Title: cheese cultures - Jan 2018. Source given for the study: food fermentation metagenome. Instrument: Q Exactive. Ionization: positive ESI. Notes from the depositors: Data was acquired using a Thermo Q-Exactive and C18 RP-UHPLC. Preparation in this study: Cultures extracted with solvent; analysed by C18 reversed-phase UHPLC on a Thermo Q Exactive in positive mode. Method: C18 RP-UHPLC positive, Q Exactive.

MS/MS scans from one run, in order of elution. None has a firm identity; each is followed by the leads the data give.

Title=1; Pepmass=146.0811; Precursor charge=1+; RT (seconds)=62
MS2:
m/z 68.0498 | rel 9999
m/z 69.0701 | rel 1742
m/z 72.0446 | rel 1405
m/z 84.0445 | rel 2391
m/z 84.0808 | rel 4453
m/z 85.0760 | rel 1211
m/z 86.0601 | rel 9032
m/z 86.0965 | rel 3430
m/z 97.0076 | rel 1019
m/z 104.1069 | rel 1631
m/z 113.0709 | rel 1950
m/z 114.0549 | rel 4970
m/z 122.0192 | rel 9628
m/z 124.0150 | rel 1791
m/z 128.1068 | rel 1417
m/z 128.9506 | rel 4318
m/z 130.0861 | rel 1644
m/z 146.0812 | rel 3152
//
Likely formula C6H11NO3 ([M+H]+, ion C6H12NO3+).
Fragment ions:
- 68.0498 C4H6N+ loss of C2H6O3
- 69.0701 C5H9+ loss of CH3NO3
- 72.0446 C3H6NO+ loss of C3H6O2
- 84.0445 C4H6NO+ loss of C2H6O2
- 84.0808 C5H10N+ loss of CH2O3
- 86.0601 C4H8NO+ loss of C2H4O2
- 114.0549 C5H8NO2+ loss of CH4O
- 146.0812 precursor

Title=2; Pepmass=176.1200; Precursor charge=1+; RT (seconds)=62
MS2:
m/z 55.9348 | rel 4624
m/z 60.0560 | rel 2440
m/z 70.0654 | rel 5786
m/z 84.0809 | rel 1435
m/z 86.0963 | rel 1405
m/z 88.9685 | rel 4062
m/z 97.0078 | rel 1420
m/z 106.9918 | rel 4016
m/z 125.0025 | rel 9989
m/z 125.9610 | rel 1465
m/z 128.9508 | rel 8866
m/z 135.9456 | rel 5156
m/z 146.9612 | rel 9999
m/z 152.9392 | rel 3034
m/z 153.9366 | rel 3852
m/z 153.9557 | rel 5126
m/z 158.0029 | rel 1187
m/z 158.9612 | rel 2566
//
Small ions: 86.0963 C5H12N+, 84.0809 C5H10N+, 70.0654 C4H8N+. Commonly read as 70.0654 (proline immonium), though other structures fit.

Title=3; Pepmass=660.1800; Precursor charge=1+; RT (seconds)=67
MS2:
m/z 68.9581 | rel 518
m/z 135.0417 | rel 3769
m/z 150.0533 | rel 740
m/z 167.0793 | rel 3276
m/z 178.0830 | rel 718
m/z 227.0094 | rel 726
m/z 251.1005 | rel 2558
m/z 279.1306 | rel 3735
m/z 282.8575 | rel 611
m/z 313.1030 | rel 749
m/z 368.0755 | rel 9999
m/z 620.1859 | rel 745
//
Ranked ion formulas (unconfirmed): C31H31N3NaO12+ (score 0.22, explains 85%).

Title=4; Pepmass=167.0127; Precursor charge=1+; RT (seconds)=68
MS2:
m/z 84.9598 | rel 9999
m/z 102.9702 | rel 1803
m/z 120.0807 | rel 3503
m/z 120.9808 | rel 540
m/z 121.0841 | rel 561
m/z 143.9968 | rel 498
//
Reads as calcium adduct ion (CaC5H7N2O2+).

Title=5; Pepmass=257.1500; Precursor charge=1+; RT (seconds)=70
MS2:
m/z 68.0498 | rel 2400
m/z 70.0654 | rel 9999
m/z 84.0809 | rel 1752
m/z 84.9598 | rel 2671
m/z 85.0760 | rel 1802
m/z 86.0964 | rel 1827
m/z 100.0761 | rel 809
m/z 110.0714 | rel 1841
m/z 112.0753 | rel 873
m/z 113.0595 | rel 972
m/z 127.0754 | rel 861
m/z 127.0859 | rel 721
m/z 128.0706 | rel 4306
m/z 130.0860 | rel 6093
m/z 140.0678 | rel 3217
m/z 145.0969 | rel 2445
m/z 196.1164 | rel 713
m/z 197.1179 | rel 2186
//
Ranked ion formulas (unconfirmed): C12H21N2O4+ (score 0.16, explains 77%). Small ions: 145.0969 C6H13N2O2+, 130.0860 C6H12NO2+, 128.0706 C6H10NO2+, 127.0754 C7H11O2+, 113.0595 C6H9O2+, 112.0753 C6H10NO+, 110.0714 C5H8N3+, 100.0761 C5H10NO+, 86.0964 C5H12N+, 85.0760 C4H9N2+, 84.0809 C5H10N+, 70.0654 C4H8N+, 68.0498 C4H6N+. Commonly read as 110.0714 (histidine immonium), 86.0964 (leucine or isoleucine immonium), 84.0809 (lysine or pipecolate immonium), though other structures fit.

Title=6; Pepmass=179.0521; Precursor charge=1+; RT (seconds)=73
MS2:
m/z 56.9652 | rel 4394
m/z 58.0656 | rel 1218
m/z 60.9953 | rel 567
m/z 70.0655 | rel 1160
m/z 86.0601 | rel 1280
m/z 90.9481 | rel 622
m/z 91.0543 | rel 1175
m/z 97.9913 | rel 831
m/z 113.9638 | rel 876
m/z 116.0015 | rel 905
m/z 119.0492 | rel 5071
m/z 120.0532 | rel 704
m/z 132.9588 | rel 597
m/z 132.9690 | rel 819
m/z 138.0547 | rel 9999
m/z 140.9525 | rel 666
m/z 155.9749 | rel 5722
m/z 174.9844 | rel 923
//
Small ions: 91.0543 C7H7+, 86.0601 C4H8NO+.

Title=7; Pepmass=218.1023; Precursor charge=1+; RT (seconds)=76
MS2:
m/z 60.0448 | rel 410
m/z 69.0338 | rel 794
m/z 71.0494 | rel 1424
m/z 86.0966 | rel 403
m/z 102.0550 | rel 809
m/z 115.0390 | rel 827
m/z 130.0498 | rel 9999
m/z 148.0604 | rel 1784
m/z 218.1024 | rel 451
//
[M+H]+ of C9H15NO5; a weak lead is 2-(butanoylamino)pentanedioic acid, CCCC(=O)NC(CCC(=O)O)C(=O)O or something close to it. Likely class: Carboxylic acids and derivatives.
Candidates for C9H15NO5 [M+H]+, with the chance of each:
- 2-(butanoylamino)pentanedioic acid, CCCC(=O)NC(CCC(=O)O)C(=O)O, p=0.49
- not listed, p=0.51
Fragment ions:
- 60.0448 C2H6NO+
- 69.0338 C4H5O+
- 71.0494 C4H7O+
- 86.0966 C5H12N+
- 102.0550 C4H8NO2+
- 115.0390 C5H7O3+
- 130.0498 C5H8NO3+ loss of C4H8O2
- 148.0604 C5H10NO4+ loss of C4H6O
- 218.1024 precursor

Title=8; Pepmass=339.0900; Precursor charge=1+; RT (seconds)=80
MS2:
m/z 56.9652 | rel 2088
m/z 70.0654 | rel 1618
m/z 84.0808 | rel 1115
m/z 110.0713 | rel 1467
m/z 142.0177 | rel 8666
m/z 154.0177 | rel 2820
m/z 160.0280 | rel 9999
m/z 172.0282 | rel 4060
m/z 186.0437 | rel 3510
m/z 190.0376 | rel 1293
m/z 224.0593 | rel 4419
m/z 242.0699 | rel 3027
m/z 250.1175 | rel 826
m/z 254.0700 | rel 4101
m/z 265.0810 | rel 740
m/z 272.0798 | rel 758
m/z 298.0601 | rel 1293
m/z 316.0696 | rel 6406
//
Small ions: 110.0713 C5H8N3+, 84.0808 C5H10N+, 70.0654 C4H8N+. Commonly read as 70.0654 (proline immonium), though other structures fit.
